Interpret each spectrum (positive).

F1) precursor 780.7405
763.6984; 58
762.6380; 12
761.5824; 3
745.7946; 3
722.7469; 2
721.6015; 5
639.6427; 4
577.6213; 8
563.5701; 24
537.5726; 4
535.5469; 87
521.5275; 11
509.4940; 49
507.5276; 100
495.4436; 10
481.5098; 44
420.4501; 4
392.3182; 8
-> Tentative composition C49H98NO5+. Retention 4260 s.

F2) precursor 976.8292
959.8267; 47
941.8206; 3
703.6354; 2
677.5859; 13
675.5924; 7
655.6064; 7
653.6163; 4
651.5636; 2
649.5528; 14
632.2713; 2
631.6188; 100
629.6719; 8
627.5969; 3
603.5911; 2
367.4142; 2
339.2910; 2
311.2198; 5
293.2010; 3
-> Tentative composition C63H110NO6+. Retention 4256 s.
Peak assignments: 631.6188 C46H79+; 649.5528 C44H73O3+; 675.5924 C43H79O5+; 677.5859 C46H77O3+; 959.8267 C63H109NO5+•

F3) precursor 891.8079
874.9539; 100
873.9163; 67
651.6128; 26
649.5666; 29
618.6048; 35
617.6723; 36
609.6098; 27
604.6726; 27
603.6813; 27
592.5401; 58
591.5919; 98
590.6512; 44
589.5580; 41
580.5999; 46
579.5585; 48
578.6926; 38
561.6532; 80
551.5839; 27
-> Tentative composition C55H107N2O6+. This ion alone may not settle the call. Retention 4270 s.

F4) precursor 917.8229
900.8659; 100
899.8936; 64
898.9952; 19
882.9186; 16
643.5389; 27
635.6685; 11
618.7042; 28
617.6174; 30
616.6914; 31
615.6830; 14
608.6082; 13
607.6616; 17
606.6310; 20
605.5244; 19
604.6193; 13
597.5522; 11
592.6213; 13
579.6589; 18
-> Tentative composition C57H109N2O6+. This scan alone may not settle the call. Retention 4271 s.

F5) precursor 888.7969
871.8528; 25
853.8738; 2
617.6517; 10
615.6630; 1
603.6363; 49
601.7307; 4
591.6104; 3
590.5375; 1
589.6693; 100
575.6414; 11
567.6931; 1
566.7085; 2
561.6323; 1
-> Tentative composition C56H106NO6+. This scan alone may not settle the call. Retention 4252 s.

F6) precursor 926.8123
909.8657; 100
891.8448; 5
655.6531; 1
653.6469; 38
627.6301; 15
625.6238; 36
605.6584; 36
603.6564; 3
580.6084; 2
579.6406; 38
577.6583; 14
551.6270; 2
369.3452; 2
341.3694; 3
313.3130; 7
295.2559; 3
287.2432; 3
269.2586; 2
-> Tentative composition C59H108NO6+. Retention 4270 s.

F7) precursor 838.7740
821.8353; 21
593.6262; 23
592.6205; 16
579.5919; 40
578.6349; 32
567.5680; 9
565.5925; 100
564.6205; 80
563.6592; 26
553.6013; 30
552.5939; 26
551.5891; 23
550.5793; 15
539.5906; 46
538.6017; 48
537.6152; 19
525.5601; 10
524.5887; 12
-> Tentative composition C52H102NO6+. What was isolated is the M+2 isotope of that ion. Retention 4250 s.

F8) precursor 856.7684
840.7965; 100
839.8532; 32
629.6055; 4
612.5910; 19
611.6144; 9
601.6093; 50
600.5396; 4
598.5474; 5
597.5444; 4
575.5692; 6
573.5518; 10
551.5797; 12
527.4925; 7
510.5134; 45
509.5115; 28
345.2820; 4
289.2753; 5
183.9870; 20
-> Tentative composition C55H102NO5+. This scan alone may not settle the call. Retention 4256 s.

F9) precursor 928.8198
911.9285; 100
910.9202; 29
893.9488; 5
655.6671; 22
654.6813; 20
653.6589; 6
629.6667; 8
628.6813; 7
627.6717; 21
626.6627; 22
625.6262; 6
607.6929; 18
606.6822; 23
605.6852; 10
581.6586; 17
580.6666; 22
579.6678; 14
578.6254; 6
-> Tentative composition C59H108NO6+. What was isolated is the M+2 isotope of that ion. Retention 4271 s.

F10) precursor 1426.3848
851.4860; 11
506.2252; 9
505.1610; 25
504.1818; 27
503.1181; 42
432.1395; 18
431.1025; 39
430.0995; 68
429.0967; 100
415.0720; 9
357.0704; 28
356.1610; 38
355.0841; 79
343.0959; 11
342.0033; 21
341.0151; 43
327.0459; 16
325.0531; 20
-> Likely siloxane background ion. This scan alone may not settle the call. Retention 4253 s.

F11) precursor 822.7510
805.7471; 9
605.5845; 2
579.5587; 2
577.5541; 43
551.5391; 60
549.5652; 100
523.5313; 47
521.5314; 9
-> Tentative composition C51H100NO6+. This scan alone may not settle the call. Retention 4239 s.
Peak assignments: 521.5314 C35H69O2+; 551.5391 C36H71O3+; 577.5541 C38H73O3+

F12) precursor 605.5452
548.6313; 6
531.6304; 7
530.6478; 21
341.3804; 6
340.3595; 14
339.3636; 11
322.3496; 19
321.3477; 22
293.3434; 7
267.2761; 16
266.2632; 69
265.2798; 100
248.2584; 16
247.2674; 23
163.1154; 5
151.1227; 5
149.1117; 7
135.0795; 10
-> Composition C39H73O4+; not identified further. This scan alone may not settle the call. Retention 4277 s.

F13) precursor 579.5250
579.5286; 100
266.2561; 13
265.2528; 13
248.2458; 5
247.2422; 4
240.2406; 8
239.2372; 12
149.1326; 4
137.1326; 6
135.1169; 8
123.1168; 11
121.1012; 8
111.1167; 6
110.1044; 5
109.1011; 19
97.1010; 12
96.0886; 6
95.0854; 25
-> Small ions: 149.1326 C11H17+, 137.1326 C10H17+, 135.1169 C10H15+, 123.1168 C9H15+, 121.1012 C9H13+, 111.1167 C8H15+, 109.1011 C8H13+, 97.1010 C7H13+, 95.0854 C7H11+. Retention 4274 s.

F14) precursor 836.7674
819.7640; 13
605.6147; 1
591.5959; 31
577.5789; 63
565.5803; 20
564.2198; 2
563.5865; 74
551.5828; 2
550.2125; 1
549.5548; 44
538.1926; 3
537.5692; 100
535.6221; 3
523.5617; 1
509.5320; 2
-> Composition C52H102NO6+; not identified further. This scan alone may not settle the call. Retention 4240 s.

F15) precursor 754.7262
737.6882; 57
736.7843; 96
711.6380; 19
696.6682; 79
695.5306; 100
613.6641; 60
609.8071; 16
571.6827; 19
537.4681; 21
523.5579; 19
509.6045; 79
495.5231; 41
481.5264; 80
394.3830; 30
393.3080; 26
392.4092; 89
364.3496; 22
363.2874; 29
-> Tentative composition C47H96NO5+. This scan alone may not settle the call. Retention 4262 s.

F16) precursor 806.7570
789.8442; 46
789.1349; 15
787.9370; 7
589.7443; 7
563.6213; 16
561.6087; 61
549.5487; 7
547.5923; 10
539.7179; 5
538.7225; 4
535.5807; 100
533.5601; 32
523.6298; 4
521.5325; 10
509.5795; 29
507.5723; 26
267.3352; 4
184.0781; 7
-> Tentative composition C51H100NO5+. Retention 4266 s.

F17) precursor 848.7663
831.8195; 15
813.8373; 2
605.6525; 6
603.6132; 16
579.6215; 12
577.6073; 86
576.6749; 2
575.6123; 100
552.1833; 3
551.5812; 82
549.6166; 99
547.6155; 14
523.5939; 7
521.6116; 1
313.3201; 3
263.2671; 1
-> Tentative composition C53H102NO6+. This scan alone may not settle the call. Retention 4252 s.

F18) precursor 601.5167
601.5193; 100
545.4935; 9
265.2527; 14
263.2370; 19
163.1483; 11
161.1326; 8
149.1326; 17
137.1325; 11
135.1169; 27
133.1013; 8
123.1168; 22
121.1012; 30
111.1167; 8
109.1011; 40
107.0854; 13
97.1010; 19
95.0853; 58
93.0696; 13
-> Tentative composition C39H69O4+. Retention 4243 s.
Peak assignments: 93.0696 C7H9+; 95.0853 C7H11+; 97.1010 C7H13+; 107.0854 C8H11+; 109.1011 C8H13+; 111.1167 C8H15+; 121.1012 C9H13+; 123.1168 C9H15+; 133.1013 C10H13+; 135.1169 C10H15+; 137.1325 C10H17+; 149.1326 C11H17+; 161.1326 C12H17+; 163.1483 C12H19+; 263.2370 C18H31O+; 265.2527 C18H33O+; 545.4935 C36H65O3+ (loss of C3H4O); 601.5193 C39H69O4+ precursor

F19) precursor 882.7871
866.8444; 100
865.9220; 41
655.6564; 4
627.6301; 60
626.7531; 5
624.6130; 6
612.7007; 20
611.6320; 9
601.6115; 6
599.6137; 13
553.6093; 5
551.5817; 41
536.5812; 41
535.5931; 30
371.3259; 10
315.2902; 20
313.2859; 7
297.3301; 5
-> Tentative composition C57H104NO5+. This scan alone may not settle the call. Retention 4260 s.

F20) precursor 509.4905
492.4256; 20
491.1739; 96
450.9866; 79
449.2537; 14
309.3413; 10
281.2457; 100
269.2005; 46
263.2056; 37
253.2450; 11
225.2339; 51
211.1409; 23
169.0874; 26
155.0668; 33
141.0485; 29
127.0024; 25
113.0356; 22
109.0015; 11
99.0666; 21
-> Small ions: 127.0024 C5H3O4+, 99.0666 C3H7N4+. Retention 4263 s.

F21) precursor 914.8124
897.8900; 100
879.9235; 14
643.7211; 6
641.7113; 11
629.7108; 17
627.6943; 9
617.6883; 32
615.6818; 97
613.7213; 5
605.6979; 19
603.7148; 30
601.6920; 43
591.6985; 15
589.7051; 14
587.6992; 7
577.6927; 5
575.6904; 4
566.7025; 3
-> Tentative composition C58H108NO6+. Retention 4265 s.

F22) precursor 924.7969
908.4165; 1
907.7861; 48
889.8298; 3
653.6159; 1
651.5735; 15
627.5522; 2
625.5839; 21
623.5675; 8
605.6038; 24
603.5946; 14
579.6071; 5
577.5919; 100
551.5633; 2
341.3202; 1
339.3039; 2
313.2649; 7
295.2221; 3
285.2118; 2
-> Tentative composition C59H106NO6+. Retention 4248 s.
Peak assignments: 577.5919 C39H77O2+; 579.6071 C39H79O2+; 605.6038 C44H77+; 651.5735 C44H75O3+

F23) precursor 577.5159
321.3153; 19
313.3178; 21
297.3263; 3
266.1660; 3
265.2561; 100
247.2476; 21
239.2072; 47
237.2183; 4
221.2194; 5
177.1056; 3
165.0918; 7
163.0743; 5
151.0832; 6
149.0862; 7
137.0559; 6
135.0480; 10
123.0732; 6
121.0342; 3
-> Tentative composition C37H69O4+. Retention 4275 s.

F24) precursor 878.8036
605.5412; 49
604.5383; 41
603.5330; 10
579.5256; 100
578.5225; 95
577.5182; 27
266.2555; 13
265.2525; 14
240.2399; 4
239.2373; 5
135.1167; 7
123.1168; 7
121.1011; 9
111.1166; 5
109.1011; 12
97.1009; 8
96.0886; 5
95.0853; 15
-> Small ions: 135.1167 C10H15+, 123.1168 C9H15+, 121.1011 C9H13+, 109.1011 C8H13+, 97.1009 C7H13+, 95.0853 C7H11+. Retention 4270 s.

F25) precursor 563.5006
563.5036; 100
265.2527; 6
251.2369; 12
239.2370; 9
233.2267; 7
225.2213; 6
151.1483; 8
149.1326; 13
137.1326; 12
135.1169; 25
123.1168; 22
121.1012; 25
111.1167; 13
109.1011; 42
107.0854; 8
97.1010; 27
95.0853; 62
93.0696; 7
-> Tentative composition C36H67O4+. Retention 4253 s.
Peak assignments: 93.0696 C7H9+; 95.0853 C7H11+; 97.1010 C7H13+; 107.0854 C8H11+; 109.1011 C8H13+; 111.1167 C8H15+; 121.1012 C9H13+; 123.1168 C9H15+; 135.1169 C10H15+; 137.1326 C10H17+; 149.1326 C11H17+; 151.1483 C11H19+; 225.2213 C15H29O+; 233.2267 C17H29+; 239.2370 C16H31O+; 251.2369 C17H31O+; 265.2527 C18H33O+; 563.5036 C36H67O4+ precursor

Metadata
Organism or sample type: Homo sapiens
Instrument: LTQ Orbitrap Velos
Material: Calu-3 2B4 cells
Time: 0 hours
Method: lipidomics, positive mode
Treatment: icMERS-CoV infection
Study: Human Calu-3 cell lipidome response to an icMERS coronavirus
